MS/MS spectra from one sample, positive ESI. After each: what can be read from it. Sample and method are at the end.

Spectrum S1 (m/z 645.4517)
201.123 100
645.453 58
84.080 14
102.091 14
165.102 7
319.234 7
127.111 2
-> Ion formula probably C31H61N6O8+. Likely class: Fatty Acyls. RT 496 s.
Fragment ions: 645.453 = C31H61N6O8+ precursor; 319.234 = C14H31N4O4+; 102.091 = C5H12NO+; 84.080 = C5H10N+

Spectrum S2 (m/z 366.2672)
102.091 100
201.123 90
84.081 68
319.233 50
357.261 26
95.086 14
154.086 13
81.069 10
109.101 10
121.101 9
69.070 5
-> By mass alone: 121.101 C9H13+, 109.101 C8H13+, 95.086 C7H11+, 84.081 C5H10N+, 81.069 C6H9+, 69.070 C5H9+. Often a marker: 84.081 (lysine or pipecolate immonium); isomers are possible. RT 557 s.

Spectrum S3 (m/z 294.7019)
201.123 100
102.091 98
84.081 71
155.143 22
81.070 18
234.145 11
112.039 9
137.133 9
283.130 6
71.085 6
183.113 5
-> By mass alone: 84.081 C5H10N+, 81.070 C6H9+, 71.085 C5H11+. Often a marker: 84.081 (lysine or pipecolate immonium); isomers are possible. RT 585 s.

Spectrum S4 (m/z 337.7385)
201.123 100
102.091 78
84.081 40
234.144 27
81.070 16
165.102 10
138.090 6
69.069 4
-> By mass alone: 84.081 C5H10N+, 81.070 C6H9+. Often a marker: 84.081 (lysine or pipecolate immonium); isomers are possible. RT 603 s.

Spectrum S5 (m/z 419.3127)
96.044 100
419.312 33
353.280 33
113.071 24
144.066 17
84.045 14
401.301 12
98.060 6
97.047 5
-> Ion formula probably C21H43N2O6+. RT 610 s.
Fragment ions: 419.312 = C21H43N2O6+ precursor; 401.301 = C21H41N2O5+ loss of H2O; 353.280 = C20H37N2O3+ loss of CH6O3; 144.066 = C6H10NO3+; 113.071 = C5H9N2O+; 98.060 = C5H8NO+; 96.044 = C5H6NO+; 84.045 = C4H6NO+

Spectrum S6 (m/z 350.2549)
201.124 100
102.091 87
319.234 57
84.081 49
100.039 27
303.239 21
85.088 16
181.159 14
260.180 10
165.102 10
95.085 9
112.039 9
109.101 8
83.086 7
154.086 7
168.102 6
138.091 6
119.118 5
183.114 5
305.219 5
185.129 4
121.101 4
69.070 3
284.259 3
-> By mass alone: 119.118 C5H15N2O+, 112.039 C5H6NO2+, 109.101 C8H13+, 100.039 C4H6NO2+, 95.085 C7H11+, 84.081 C5H10N+, 83.086 C6H11+. Often a marker: 84.081 (lysine or pipecolate immonium); isomers are possible. RT 611 s.

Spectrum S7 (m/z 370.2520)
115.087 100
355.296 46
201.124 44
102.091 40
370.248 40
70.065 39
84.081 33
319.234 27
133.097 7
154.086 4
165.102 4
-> By mass alone: 115.087 C5H11N2O+, 84.081 C5H10N+, 70.065 C4H8N+. Often a marker: 84.081 (lysine or pipecolate immonium), 70.065 (proline immonium); isomers are possible. RT 613 s.

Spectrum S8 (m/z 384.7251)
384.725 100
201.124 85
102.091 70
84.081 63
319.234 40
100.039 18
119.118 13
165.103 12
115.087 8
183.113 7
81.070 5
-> By mass alone: 119.118 C5H15N2O+, 115.087 C5H11N2O+, 100.039 C4H6NO2+, 84.081 C5H10N+, 81.070 C6H9+. Often a marker: 84.081 (lysine or pipecolate immonium); isomers are possible. RT 617 s.

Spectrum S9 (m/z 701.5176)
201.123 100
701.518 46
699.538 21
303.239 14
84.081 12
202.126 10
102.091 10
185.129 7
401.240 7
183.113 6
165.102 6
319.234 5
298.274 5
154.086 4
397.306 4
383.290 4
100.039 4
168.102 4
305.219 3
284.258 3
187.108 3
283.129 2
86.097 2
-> Ion C35H69N6O8+, likely [M+H]+ of C35H68N6O8; structure open. Likely class: Fatty Acyls. A better scan would help confirm this. RT 618 s.
Fragment ions: 701.518 = C35H69N6O8+ precursor; 401.240 = C18H33N4O6+; 397.306 = C22H41N2O4+; 319.234 = C14H31N4O4+; 303.239 = C14H31N4O3+; 298.274 = C18H36NO2+; 185.129 = C9H17N2O2+; 183.113 = C9H15N2O2+; 154.086 = C8H12NO2+; 102.091 = C5H12NO+; 84.081 = C5H10N+
Chance of each structure for C35H68N6O8 [M+H]+: CC(C)CCCCCCCCC(=O)N(O)CCCCCNC(=O)CCC(=O)N(O)CCCCCNC(=O)CCC(=O)N(O)CCCCCN (in silico) 11%; CCCCCCCCCCCC(=O)N(O)CCCCCNC(=O)CCC(=O)N(O)CCCCCNC(=O)CCC(=O)N(O)CCCCCN (in silico) 7%; something else 82%

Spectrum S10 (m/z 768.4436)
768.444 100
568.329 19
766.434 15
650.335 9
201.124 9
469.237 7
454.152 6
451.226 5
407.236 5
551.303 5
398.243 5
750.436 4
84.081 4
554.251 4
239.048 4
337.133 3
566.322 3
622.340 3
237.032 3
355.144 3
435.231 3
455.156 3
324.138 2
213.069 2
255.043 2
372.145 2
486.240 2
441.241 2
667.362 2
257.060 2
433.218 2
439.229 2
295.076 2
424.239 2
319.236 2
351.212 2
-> Precursor loses H2O to 750.436. By mass alone: 84.081 C5H10N+. Often a marker: 84.081 (lysine or pipecolate immonium); isomers are possible. RT 619 s.

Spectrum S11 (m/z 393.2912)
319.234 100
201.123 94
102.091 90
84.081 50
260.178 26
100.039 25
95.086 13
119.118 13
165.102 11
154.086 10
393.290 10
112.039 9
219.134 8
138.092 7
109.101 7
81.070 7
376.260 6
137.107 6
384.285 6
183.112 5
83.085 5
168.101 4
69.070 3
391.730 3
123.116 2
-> By mass alone: 154.086 C8H12NO2+, 138.092 C8H12NO+, 137.107 C8H13N2+, 119.118 C5H15N2O+, 112.039 C5H6NO2+, 109.101 C8H13+, 100.039 C4H6NO2+, 95.086 C7H11+, 84.081 C5H10N+, 81.070 C6H9+. Often a marker: 84.081 (lysine or pipecolate immonium); isomers are possible. RT 631 s.

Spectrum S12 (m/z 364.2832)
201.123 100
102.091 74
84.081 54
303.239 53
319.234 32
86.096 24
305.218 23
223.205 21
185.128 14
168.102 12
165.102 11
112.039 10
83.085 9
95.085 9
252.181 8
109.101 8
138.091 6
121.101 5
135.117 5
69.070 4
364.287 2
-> By mass alone: 121.101 C9H13+, 112.039 C5H6NO2+, 109.101 C8H13+, 95.085 C7H11+, 86.096 C5H12N+, 84.081 C5H10N+, 83.085 C6H11+. Often a marker: 86.096 (leucine or isoleucine immonium), 84.081 (lysine or pipecolate immonium); isomers are possible. RT 677 s.

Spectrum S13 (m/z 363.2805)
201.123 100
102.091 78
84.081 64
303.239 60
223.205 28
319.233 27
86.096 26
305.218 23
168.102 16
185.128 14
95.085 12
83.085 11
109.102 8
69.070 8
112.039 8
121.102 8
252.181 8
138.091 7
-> By mass alone: 121.102 C9H13+, 112.039 C5H6NO2+, 109.102 C8H13+, 95.085 C7H11+, 86.096 C5H12N+, 84.081 C5H10N+, 83.085 C6H11+, 69.070 C5H9+. Often a marker: 86.096 (leucine or isoleucine immonium), 84.081 (lysine or pipecolate immonium); isomers are possible. RT 679 s.

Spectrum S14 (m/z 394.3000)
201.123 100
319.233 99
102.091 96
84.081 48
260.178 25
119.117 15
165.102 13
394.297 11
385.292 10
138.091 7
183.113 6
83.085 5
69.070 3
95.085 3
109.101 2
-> By mass alone: 119.117 C5H15N2O+, 84.081 C5H10N+, 83.085 C6H11+. Often a marker: 84.081 (lysine or pipecolate immonium); isomers are possible. RT 707 s.

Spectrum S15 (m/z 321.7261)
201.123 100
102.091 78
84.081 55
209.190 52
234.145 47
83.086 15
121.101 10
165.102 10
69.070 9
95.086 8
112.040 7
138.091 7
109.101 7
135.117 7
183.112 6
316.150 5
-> By mass alone: 121.101 C9H13+, 112.040 C5H6NO2+, 109.101 C8H13+, 95.086 C7H11+, 84.081 C5H10N+, 83.086 C6H11+, 69.070 C5H9+. Often a marker: 84.081 (lysine or pipecolate immonium); isomers are possible. RT 718 s.

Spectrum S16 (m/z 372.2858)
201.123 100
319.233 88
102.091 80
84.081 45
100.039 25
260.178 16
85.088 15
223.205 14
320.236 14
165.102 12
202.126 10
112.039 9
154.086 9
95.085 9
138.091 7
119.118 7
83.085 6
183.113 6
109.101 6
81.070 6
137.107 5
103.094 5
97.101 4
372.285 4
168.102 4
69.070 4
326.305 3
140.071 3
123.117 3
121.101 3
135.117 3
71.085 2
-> Ion formula probably C19H38N3O4+. RT 719 s.
Fragment ions: 372.285 = C19H38N3O4+ precursor; 260.178 = C17H24O2+•; 223.205 = C15H27O+ loss of C4H11N3O3; 183.113 = C9H15N2O2+ loss of C10H23NO2; 154.086 = C8H12NO2+; 138.091 = C8H12NO+; 137.107 = C8H13N2+; 119.118 = C5H15N2O+; 112.039 = C5H6NO2+; 109.101 = C8H13+; 102.091 = C5H12NO+; 100.039 = C4H6NO2+; 97.101 = C7H13+; 95.085 = C7H11+; 84.081 = C5H10N+; 83.085 = C6H11+; 81.070 = C6H9+

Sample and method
Sample origin: Tenacibaculum
Instrument: impact II
Study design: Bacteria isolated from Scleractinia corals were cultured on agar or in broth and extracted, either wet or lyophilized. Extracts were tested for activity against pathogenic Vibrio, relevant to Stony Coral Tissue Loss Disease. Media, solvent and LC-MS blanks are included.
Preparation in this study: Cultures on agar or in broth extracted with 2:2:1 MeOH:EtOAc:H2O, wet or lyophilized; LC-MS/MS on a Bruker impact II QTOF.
Strain: Cn-5-1
Extract: Lyophilized
Medium: agar
Title: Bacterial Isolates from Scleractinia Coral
